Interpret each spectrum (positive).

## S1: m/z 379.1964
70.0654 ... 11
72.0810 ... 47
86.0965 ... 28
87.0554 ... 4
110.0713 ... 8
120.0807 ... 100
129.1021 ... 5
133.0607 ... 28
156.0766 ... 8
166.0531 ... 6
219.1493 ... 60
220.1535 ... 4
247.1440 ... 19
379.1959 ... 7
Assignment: Tentatively Val-Phe-Asn, CC(C)C(N)C(=O)NC(Cc1ccccc1)C(=O)NC(CC(N)=O)C(=O)O or a related isomer (C18H26N4O5, [M+H]+). RT = 0.7 min.
Chance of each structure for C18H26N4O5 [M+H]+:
Val-Phe-Asn, CC(C)C(N)C(=O)NC(Cc1ccccc1)C(=O)NC(CC(N)=O)C(=O)O (63%)
none of these (37%)

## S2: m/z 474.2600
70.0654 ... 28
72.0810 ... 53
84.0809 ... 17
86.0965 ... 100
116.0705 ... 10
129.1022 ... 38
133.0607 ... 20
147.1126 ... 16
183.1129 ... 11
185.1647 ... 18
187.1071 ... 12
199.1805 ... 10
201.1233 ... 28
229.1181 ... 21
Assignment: Fragments with one fitting formula: 129.1022 C6H13N2O+, 86.0965 C5H12N+, 84.0809 C5H10N+, 72.0810 C4H10N+, 70.0654 C4H8N+. Formula candidates: C25H36N3O6+ 0.16. RT = 0.7 min

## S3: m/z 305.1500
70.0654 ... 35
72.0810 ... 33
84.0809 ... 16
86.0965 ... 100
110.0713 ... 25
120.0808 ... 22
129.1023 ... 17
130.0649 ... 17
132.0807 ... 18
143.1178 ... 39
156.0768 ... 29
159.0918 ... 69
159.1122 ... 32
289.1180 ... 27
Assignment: Losses from the precursor: C6H10O4 to 159.0918. Fragments with one fitting formula: 159.0918 C10H11N2+, 143.1178 C7H15N2O+, 86.0965 C5H12N+, 72.0810 C4H10N+, 70.0654 C4H8N+. Formula candidates: C16H21N2O4+ 0.19. RT = 0.7 min

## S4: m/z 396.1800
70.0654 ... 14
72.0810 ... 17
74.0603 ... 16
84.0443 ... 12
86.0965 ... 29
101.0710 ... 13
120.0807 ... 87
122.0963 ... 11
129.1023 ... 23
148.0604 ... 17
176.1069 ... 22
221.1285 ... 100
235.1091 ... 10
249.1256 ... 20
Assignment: Fragments with one fitting formula: 129.1023 C6H13N2O+, 120.0807 C8H10N+, 86.0965 C5H12N+, 74.0603 C3H8NO+, 72.0810 C4H10N+. Formula candidates: C15H30N3O7S+ 0.12. RT = 0.7 min

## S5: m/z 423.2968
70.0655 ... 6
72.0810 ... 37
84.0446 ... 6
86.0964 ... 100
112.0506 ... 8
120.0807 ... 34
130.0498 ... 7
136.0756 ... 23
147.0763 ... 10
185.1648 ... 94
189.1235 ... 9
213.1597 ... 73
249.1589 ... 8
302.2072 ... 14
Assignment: Fragments with one fitting formula: 147.0763 C5H11N2O3+, 136.0756 C8H10NO+, 120.0807 C8H10N+, 86.0964 C5H12N+, 72.0810 C4H10N+. Formula candidates: C22H39N4O4+ 0.25. RT = 0.7 min

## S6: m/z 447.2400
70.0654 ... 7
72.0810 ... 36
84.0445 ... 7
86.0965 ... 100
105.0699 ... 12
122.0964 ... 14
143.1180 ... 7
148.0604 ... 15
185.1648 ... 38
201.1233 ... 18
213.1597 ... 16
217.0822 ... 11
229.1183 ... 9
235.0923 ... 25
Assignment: Fragments with one fitting formula: 122.0964 C8H12N+, 105.0699 C8H9+, 86.0965 C5H12N+, 84.0445 C4H6NO+, 72.0810 C4H10N+. RT = 0.7 min

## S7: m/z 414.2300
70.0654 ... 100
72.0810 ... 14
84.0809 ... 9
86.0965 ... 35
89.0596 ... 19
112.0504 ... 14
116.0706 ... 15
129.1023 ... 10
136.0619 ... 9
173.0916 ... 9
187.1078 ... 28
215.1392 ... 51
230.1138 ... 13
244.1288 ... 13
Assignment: Fragments with one fitting formula: 116.0706 C5H10NO2+, 89.0596 C4H9O2+, 86.0965 C5H12N+, 72.0810 C4H10N+, 70.0654 C4H8N+. RT = 0.7 min

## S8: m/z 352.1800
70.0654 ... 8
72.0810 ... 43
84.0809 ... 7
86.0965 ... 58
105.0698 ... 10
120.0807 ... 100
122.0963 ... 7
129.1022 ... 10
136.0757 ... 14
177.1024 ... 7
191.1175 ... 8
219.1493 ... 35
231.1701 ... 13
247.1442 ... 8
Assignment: Fragments with one fitting formula: 136.0757 C8H10NO+, 129.1022 C6H13N2O+, 120.0807 C8H10N+, 86.0965 C5H12N+, 72.0810 C4H10N+. Formula candidates: C16H26N5O2S+ 0.26. RT = 0.7 min

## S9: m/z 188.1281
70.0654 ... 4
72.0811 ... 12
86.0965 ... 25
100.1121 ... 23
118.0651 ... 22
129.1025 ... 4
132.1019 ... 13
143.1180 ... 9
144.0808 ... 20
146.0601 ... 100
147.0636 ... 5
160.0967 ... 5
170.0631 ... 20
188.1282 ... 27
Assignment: Tentative composition C9H18NO3+. RT = 0.7 min

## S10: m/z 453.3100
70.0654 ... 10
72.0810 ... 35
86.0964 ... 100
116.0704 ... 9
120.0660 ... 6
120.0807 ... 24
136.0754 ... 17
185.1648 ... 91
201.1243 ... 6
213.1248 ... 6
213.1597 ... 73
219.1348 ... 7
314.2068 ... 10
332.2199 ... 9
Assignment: Formula candidates: C28H41N2O3+ 0.54. Top candidate: [M+H]+ of C28H40N2O3. If C28H41N2O3+: assigned ions: 213.1597 C11H21N2O2+, 185.1648 C10H21N2O+, 136.0754 C8H10NO+, 120.0807 C8H10N+, 86.0964 C5H12N+, 72.0810 C4H10N+. RT = 0.7 min

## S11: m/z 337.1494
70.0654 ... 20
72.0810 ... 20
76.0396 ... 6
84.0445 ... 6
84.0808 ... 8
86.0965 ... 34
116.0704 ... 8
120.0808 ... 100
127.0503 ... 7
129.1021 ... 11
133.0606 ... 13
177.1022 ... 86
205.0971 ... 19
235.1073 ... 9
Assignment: Tentatively NCC(=O)NC(Cc1ccccc1)C(=O)NCC(=O)NCC(=O)O or a related isomer (C15H20N4O5, [M+H]+). RT = 0.7 min.
Chance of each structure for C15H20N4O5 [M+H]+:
NCC(=O)NC(Cc1ccccc1)C(=O)NCC(=O)NCC(=O)O (50%)
none of these (50%)

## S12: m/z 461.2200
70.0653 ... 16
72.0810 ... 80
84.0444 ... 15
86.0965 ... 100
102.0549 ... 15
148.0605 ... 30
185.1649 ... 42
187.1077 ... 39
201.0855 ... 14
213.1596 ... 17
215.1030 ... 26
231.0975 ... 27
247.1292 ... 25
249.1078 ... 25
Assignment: Fragments with one fitting formula: 102.0549 C4H8NO2+, 86.0965 C5H12N+, 84.0444 C4H6NO+, 72.0810 C4H10N+, 70.0653 C4H8N+. RT = 0.7 min

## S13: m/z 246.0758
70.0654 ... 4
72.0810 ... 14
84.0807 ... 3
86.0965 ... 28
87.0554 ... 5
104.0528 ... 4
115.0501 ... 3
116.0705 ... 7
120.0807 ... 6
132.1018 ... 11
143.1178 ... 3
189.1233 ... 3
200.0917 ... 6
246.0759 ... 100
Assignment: Fragments with one fitting formula: 120.0807 C8H10N+, 115.0501 C4H7N2O2+, 87.0554 C3H7N2O+, 72.0810 C4H10N+, 70.0654 C4H8N+. RT = 0.7 min

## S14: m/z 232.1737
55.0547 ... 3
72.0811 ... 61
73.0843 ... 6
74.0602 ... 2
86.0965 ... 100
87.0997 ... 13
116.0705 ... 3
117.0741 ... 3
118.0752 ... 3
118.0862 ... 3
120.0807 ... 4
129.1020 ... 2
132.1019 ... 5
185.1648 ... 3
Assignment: Tentatively H-Ile-Val-OH, CCC(C)C(N)C(=O)NC(C(=O)O)C(C)C or a related isomer (C11H22N2O3, [M+H]+). The selected precursor is its M+1 isotope peak. RT = 0.8 min

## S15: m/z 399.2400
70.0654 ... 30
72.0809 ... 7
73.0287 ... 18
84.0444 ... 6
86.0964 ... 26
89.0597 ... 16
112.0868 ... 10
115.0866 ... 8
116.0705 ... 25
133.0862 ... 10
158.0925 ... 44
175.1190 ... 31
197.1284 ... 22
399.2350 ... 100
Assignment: Fragments with one fitting formula: 158.0925 C6H12N3O2+, 116.0705 C5H10NO2+, 86.0964 C5H12N+, 73.0287 C3H5O2+, 70.0654 C4H8N+. RT = 0.9 min

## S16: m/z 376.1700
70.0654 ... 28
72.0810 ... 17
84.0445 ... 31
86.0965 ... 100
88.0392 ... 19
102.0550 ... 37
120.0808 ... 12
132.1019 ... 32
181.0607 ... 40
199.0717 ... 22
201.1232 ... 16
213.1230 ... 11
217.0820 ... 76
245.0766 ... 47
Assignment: Tentatively Asp-Glu-Leu, CC(C)CC(NC(=O)C(CCC(=O)O)NC(=O)C(N)CC(=O)O)C(=O)O or a related isomer (C15H25N3O8, [M+H]+). RT = 0.9 min.
Chance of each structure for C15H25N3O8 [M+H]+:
Asp-Glu-Ile, CCC(C)C(NC(=O)C(CCC(=O)O)NC(=O)C(N)CC(=O)O)C(=O)O (9%)
Asp-Glu-Leu, CC(C)CC(NC(=O)C(CCC(=O)O)NC(=O)C(N)CC(=O)O)C(=O)O (8%)
none of these (83%)

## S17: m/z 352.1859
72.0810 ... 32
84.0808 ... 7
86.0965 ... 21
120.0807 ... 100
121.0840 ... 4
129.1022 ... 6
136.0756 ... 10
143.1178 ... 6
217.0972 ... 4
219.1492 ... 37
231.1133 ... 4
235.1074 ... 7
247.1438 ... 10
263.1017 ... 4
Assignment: Main product ions: 219.1492 C13H19N2O+, 120.0807 C8H10N+. Tentatively Phe-Val-Ser, CC(C)C(NC(=O)C(N)Cc1ccccc1)C(=O)NC(CO)C(=O)O or a related isomer (C17H25N3O5, [M+H]+). RT = 0.9 min.
Chance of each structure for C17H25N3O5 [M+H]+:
Phe-Val-Ser, CC(C)C(NC(=O)C(N)Cc1ccccc1)C(=O)NC(CO)C(=O)O (34%)
Phe-Ser-Val, CC(C)C(NC(=O)C(CO)NC(=O)C(N)Cc1ccccc1)C(=O)O (6%)
none of these (60%)

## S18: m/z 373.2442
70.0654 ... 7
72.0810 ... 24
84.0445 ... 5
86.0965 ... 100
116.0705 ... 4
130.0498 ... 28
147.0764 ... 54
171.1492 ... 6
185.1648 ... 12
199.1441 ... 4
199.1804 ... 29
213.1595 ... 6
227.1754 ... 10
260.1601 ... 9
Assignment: Tentatively Ile-Ile-Gln, CCC(C)C(N)C(=O)NC(C(=O)NC(CCC(N)=O)C(=O)O)C(C)CC or a related isomer (C17H32N4O5, [M+H]+). RT = 1.0 min.
Chance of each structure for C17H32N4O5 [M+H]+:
Ile-Ile-Gln, CCC(C)C(N)C(=O)NC(C(=O)NC(CCC(N)=O)C(=O)O)C(C)CC (12%)
Ile-Leu-Gln, CCC(C)C(N)C(=O)NC(CC(C)C)C(=O)NC(CCC(N)=O)C(=O)O (4%)
Leu-Leu-Gln, CC(C)CC(N)C(=O)NC(CC(C)C)C(=O)NC(CCC(N)=O)C(=O)O (3%)
none of these (81%)

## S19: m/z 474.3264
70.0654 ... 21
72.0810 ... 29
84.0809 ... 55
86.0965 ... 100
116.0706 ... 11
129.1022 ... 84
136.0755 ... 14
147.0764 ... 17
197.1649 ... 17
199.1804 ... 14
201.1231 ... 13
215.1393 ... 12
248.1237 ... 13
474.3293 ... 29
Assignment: Tentative composition C22H44N5O6+. RT = 1.0 min

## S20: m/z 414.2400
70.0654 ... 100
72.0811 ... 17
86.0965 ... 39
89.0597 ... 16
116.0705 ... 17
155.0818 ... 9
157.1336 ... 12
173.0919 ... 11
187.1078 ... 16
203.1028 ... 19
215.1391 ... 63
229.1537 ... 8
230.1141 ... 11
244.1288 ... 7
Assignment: Fragments with one fitting formula: 116.0705 C5H10NO2+, 89.0597 C4H9O2+, 86.0965 C5H12N+, 72.0811 C4H10N+, 70.0654 C4H8N+. RT = 1.0 min

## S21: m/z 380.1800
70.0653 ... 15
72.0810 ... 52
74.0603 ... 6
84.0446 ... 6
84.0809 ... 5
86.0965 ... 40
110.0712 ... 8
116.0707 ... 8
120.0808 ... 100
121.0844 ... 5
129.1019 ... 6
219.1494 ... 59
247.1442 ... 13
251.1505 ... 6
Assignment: Tentatively Val-Phe-Asp, CC(C)C(N)C(=O)NC(Cc1ccccc1)C(=O)NC(CC(=O)O)C(=O)O or a related isomer (C18H25N3O6, [M+H]+). RT = 1.0 min.
Chance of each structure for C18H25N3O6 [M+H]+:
Val-Phe-Asp, CC(C)C(N)C(=O)NC(Cc1ccccc1)C(=O)NC(CC(=O)O)C(=O)O (61%)
none of these (39%)

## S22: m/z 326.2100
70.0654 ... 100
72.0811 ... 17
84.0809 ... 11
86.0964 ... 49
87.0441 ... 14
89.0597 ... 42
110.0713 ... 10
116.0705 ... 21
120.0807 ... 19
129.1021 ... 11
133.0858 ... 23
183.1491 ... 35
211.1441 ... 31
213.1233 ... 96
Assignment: Fragment formulas: 213.1233 C10H17N2O3+, 86.0964 C5H12N+, 70.0654 C4H8N+. Ion C16H28N3O4+, likely [M+H]+ of C16H27N3O4; structure open. RT = 1.0 min.
Chance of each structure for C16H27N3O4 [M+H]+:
Ile-Pro-Pro, CCC(C)C(N)C(=O)N1CCCC1C(=O)N1CCCC1C(=O)O (18%)
Leu-Pro-Pro, CC(C)CC(N)C(=O)N1CCCC1C(=O)N1CCCC1C(=O)O (11%)
none of these (71%)

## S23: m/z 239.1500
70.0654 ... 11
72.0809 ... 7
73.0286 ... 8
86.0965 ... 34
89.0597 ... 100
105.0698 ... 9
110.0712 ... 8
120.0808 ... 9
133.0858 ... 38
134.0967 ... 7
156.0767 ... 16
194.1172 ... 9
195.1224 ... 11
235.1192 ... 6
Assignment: Fragments with one fitting formula: 156.0767 C6H10N3O2+, 133.0858 C6H13O3+, 89.0597 C4H9O2+, 86.0965 C5H12N+, 70.0654 C4H8N+. RT = 1.0 min

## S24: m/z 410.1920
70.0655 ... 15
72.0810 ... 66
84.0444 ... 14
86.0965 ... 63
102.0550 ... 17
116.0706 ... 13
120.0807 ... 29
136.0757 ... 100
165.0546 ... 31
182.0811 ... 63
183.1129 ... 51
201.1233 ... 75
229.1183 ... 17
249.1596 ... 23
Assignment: [M+H]+ of C19H27N3O7; probably Glu-Val-Tyr, CC(C)C(NC(=O)C(N)CCC(=O)O)C(=O)NC(Cc1ccc(O)cc1)C(=O)O or a near isomer. RT = 1.1 min.
Chance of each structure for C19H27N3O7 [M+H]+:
Glu-Val-Tyr, CC(C)C(NC(=O)C(N)CCC(=O)O)C(=O)NC(Cc1ccc(O)cc1)C(=O)O (73%)
none of these (27%)

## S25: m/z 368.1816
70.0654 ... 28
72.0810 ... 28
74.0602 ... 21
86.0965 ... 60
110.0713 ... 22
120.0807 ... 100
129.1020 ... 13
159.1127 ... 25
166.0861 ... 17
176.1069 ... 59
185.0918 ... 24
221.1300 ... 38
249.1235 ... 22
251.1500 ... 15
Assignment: Ion C17H26N3O6+, likely [M+H]+ of C17H25N3O6; structure open. A better scan would help confirm this. RT = 1.1 min

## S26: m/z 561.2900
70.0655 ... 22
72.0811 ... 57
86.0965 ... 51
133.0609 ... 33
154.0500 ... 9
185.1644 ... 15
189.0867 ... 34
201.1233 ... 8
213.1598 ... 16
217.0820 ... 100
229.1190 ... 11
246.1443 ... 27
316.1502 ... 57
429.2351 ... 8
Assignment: Fragments with one fitting formula: 154.0500 C7H8NO3+, 86.0965 C5H12N+, 72.0811 C4H10N+, 70.0655 C4H8N+. RT = 1.1 min

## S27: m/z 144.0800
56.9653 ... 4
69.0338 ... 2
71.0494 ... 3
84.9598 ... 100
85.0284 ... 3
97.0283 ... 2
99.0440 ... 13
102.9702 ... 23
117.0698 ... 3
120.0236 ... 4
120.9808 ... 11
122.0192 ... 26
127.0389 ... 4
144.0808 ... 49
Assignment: Tentative composition C10H10N+. Possibly formed in the source. Much of the strong signal is not assigned to this ion. RT = 1.2 min

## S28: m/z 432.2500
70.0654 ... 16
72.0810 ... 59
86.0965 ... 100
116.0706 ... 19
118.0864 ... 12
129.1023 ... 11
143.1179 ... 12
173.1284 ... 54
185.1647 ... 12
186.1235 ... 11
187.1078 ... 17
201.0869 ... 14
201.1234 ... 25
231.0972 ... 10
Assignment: Fragments with one fitting formula: 173.1284 C8H17N2O2+, 116.0706 C5H10NO2+, 86.0965 C5H12N+, 72.0810 C4H10N+, 70.0654 C4H8N+. RT = 1.2 min

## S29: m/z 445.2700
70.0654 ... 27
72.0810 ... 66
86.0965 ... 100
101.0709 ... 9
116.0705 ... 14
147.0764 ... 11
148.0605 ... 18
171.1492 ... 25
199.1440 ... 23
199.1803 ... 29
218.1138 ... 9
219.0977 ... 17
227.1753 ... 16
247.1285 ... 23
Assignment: Fragments with one fitting formula: 171.1492 C9H19N2O+, 116.0705 C5H10NO2+, 86.0965 C5H12N+, 72.0810 C4H10N+, 70.0654 C4H8N+. Formula candidates: C25H37N2O5+ 0.38. RT = 1.3 min

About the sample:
Source given for the study: environmental samples
MS platform: Q Exactive
Study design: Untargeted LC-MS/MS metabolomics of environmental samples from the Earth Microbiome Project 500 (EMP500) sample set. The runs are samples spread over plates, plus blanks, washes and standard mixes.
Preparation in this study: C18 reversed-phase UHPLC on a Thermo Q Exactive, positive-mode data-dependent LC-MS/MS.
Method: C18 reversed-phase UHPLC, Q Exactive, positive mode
Data set: EMP 500 Metabolomics
Keywords: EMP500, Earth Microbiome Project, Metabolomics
